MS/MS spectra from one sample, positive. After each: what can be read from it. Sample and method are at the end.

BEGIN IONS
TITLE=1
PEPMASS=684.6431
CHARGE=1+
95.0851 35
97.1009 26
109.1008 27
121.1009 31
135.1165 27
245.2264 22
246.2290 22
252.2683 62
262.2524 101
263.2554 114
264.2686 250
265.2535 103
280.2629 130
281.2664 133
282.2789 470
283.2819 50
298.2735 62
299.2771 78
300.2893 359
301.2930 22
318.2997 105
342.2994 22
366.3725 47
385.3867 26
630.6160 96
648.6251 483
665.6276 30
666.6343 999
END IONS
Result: A weak lead: Cer 42:0;O4, C42H85NO5, [M+H]+. A better scan would help confirm this. (p = 0.67). Retention time: 1458 s.
Fragment ions: m/z 252.2683 C17H34N+; m/z 262.2524 C18H32N+; m/z 264.2686 C18H34N+; m/z 280.2629 C18H34NO+; m/z 282.2789 C18H36NO+; m/z 298.2735 C18H36NO2+; m/z 300.2893 C18H38NO2+; m/z 318.2997 C18H40NO3+; m/z 366.3725 C24H48NO+; m/z 630.6160 C42H80NO2+; m/z 648.6251 C42H82NO3+; m/z 666.6343 C42H84NO4+

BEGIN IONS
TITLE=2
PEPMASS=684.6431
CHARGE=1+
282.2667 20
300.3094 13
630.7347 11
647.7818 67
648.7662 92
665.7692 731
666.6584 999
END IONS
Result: Reads as inorganic or metal-containing ion. (p = 0.65). Retention time: 1458 s.

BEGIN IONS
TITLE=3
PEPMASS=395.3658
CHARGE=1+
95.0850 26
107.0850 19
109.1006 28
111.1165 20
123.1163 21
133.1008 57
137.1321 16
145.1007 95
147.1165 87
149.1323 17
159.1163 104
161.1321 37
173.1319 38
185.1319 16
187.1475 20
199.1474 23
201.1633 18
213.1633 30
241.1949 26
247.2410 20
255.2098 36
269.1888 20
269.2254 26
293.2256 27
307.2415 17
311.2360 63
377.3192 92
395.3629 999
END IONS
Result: Fragments with one fitting formula: 173.1319 C13H17+, 161.1321 C12H17+, 159.1163 C12H15+, 149.1323 C11H17+, 147.1165 C11H15+, 145.1007 C11H13+, 137.1321 C10H17+, 133.1008 C10H13+, 123.1163 C9H15+, 111.1165 C8H15+, 109.1006 C8H13+, 107.0850 C8H11+, 95.0850 C7H11+. Retention time: 1458 s.

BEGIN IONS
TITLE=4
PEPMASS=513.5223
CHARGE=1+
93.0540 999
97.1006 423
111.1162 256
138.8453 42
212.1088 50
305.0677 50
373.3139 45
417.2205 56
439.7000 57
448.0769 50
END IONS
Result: A weak lead: MG O-30:0, C33H68O3, [M+H]+. (p = 0.59). Retention time: 1460 s.
Fragment ions: m/z 93.0540 C3H9O3+; m/z 97.1006 C7H13+; m/z 111.1162 C8H15+

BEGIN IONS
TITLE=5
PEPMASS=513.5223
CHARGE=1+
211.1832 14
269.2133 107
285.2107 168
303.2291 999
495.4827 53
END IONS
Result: Ion formula C33H69O3+; adduct and structure open. A better scan would help confirm this. Much of the strong signal is not assigned to this ion. Retention time: 1460 s.

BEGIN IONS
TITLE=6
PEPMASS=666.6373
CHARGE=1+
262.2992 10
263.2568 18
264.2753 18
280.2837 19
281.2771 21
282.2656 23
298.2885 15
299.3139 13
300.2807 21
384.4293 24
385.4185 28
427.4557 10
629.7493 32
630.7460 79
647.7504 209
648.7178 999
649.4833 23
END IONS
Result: Ion formula probably C42H84NO4+. Much of the strong signal is not assigned to this ion. Retention time: 1460 s.

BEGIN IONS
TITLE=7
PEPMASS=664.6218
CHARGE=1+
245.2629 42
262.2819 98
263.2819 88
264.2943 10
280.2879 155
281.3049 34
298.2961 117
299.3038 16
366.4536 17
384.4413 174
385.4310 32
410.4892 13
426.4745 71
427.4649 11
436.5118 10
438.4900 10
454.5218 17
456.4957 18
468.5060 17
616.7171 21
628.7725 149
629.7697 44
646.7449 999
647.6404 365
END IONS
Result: Ion formula C42H82NO4+; adduct and structure open. A better scan would help confirm this. Much of the strong signal is not assigned to this ion. Retention time: 1461 s.

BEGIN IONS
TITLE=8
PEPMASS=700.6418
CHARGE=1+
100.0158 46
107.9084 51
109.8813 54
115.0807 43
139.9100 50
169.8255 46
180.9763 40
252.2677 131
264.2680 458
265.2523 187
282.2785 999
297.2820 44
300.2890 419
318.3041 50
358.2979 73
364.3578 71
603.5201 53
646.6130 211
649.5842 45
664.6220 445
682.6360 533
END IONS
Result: Likely formula C42H85NO6 ([M+H]+, ion C42H86NO6+). Class: Sphingolipids. (p = 0.97). Retention time: 1462 s.
Fragment ions: m/z 252.2677 C17H34N+; m/z 264.2680 C18H34N+; m/z 265.2523 C18H33O+; m/z 282.2785 C18H36NO+; m/z 300.2890 C18H38NO2+; m/z 364.3578 C24H46NO+; m/z 646.6130 C42H80NO3+; m/z 664.6220 C42H82NO4+

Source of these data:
Source given for the study: soil microbial community
Instrument: LTQ Orbitrap Velos Pro
Preparation in this study: Soil extracted with MPLEx (chloroform/methanol/water); lipid layer analysed by reversed-phase LC-MS/MS (CSH C18, 34 min gradient) on an LTQ Orbitrap Velos Pro, positive mode, HCD and CID.
Material: arid grassland soil
Treatment: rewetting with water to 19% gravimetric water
Time: 30 min after wet-up
Method: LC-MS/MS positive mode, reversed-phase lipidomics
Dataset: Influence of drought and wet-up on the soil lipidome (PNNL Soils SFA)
Keywords: soil lipidomics, drought, wet-up
